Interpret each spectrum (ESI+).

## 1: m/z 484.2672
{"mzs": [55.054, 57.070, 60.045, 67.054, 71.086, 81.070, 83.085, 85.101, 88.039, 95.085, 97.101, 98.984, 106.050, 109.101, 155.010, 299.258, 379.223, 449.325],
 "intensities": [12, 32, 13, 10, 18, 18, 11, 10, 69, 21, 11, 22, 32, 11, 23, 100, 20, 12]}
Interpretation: Tentatively the lipid LPS 15:0 (C21H42NO9P, [M+H]+). Confidence 0.60. It comes off at 7.7 min.
Peaks: 55.054 C4H7+; 57.070 C4H9+; 60.045 C2H6NO+; 67.054 C5H7+; 71.086 C5H11+; 81.070 C6H9+; 83.085 C6H11+; 85.101 C6H13+; 88.039 C3H6NO2+; 95.085 C7H11+; 97.101 C7H13+; 98.984 H4O4P+; 106.050 C3H8NO3+; 109.101 C8H13+; 155.010 C3H8O5P+; 299.258 C18H35O3+

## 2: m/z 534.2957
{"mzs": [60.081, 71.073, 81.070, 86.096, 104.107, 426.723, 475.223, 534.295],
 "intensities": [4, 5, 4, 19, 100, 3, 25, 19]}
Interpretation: Probably LPC 16:0, C24H50NO7P, as [M+K]+. Confidence 0.81. It comes off at 7.7 min.
Peaks: 81.070 C6H9+; 86.096 C5H12N+; 104.107 C5H14NO+; 475.223 C21H41KO7P+; 534.295 C24H50KNO7P+ (precursor)

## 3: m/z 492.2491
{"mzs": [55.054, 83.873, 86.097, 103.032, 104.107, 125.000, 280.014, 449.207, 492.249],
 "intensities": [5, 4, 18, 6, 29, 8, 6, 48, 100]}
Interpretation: Tentatively the lipid LPE 16:0 (C21H44NO7P, [M+K]+). This ion alone may not settle the call. Confidence 0.55. It comes off at 7.7 min.
Peaks: 55.054 C4H7+; 86.097 C5H12N+; 104.107 C5H14NO+; 449.207 C19H39KO7P+; 492.249 C21H44KNO7P+ (precursor)

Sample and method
Organism: Mus musculus
Acquired on: Q Exactive
Study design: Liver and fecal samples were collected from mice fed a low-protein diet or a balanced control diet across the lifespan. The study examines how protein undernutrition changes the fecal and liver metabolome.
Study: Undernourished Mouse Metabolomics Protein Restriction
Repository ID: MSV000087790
